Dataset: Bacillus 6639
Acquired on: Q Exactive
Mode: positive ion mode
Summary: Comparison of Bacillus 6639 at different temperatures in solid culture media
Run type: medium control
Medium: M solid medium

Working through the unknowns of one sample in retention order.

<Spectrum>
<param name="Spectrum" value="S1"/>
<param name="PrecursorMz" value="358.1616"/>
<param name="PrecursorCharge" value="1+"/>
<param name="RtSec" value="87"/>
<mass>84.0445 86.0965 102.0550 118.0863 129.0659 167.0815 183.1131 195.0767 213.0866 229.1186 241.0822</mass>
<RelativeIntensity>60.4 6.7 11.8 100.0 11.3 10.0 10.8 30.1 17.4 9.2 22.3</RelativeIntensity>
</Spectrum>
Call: Best ion formula, uncertain: C15H24N3O7+.

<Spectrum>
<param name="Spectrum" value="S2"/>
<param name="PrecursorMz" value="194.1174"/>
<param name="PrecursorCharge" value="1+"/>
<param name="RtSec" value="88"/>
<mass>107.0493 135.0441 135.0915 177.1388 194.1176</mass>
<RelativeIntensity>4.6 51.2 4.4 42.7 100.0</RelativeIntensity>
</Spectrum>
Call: Neutral losses: C3H9N to 135.0441. Best ion formula, uncertain: C11H16NO2+. This spectrum alone may not be enough to confirm it.

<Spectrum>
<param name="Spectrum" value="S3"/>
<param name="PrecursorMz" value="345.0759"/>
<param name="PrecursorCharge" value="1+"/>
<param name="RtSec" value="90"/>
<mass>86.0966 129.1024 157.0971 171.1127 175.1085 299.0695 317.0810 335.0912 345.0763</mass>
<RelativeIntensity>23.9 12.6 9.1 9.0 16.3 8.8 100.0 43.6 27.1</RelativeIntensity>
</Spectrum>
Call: Neutral losses: CO to 317.0810. By mass alone: 86.0966 C5H12N+. Often a marker: 86.0966 (leucine or isoleucine immonium); isomers are possible. Formula: undetermined. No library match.

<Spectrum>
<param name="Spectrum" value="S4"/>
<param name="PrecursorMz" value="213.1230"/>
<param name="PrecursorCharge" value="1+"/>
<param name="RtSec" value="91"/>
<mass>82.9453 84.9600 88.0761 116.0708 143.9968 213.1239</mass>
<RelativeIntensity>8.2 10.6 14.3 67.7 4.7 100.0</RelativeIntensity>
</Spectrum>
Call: [M+H]+ of C10H16N2O3; a weak lead is Pro-Pro, O=C(O)C1CCCN1C(=O)C1CCCN1 or something close to it. Class: Carboxylic acids and derivatives. A better scan would help confirm this.
Candidates for C10H16N2O3 [M+H]+, with the chance of each: Pro-Pro, O=C(O)C1CCCN1C(=O)C1CCCN1 56%; something else 44%

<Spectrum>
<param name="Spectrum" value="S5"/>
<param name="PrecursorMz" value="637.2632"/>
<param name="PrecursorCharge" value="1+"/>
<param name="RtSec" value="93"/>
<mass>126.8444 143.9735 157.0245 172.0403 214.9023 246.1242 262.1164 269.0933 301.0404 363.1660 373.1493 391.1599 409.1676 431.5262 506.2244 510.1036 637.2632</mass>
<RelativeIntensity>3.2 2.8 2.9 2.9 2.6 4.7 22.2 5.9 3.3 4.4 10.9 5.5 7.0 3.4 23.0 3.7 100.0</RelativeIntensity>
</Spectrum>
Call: Ion C26H42N6NaO9S+, likely [M+Na]+ of C26H42N6O9S; structure open. Class: Polypeptides. Another ion of the same compound would help confirm this.

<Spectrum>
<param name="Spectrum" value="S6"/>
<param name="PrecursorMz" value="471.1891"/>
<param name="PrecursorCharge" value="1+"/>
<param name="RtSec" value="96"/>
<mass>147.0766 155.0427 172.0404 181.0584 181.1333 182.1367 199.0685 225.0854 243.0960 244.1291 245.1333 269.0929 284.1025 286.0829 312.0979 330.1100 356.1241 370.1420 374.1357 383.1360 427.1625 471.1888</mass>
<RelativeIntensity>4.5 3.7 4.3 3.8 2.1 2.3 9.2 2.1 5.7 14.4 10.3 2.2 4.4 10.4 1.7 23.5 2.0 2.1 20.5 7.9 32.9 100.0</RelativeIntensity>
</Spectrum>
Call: Likely CSCCC(NC(=O)C(NC(=O)C(N)C(C)O)C(C)O)C(=O)N1CCCC1C(=O)O or a close isomer (C18H32N4O7S, [M+Na]+). Class: Carboxylic acids and derivatives.
Candidates for C18H32N4O7S [M+Na]+, with the chance of each: CSCCC(NC(=O)C(NC(=O)C(N)C(C)O)C(C)O)C(=O)N1CCCC1C(=O)O 73%; something else 27%

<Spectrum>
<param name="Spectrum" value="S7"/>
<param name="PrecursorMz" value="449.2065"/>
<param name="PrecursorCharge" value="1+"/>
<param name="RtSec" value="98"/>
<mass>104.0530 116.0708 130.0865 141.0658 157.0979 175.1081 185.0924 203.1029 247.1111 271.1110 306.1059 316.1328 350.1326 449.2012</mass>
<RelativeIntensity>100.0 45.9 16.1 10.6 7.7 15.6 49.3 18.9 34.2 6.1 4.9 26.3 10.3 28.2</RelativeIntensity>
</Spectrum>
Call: [M+H]+ of C18H32N4O7S; a weak lead is CSCCC(NC(=O)C(NC(=O)C(N)C(C)O)C(C)O)C(=O)N1CCCC1C(=O)O or something close to it. Class: Carboxylic acids and derivatives.
Candidates for C18H32N4O7S [M+H]+, with the chance of each: CSCCC(NC(=O)C(NC(=O)C(N)C(C)O)C(C)O)C(=O)N1CCCC1C(=O)O 54%; something else 46%

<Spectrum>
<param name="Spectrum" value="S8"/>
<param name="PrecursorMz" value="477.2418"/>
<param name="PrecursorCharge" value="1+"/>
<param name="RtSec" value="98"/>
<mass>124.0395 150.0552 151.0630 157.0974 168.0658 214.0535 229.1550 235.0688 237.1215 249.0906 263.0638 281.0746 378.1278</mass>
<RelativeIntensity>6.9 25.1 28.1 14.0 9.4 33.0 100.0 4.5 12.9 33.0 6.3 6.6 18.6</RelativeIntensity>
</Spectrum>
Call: By mass alone: 168.0658 C8H10NO3+, 157.0974 C7H13N2O2+, 124.0395 C6H6NO2+. Formula: undetermined. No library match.
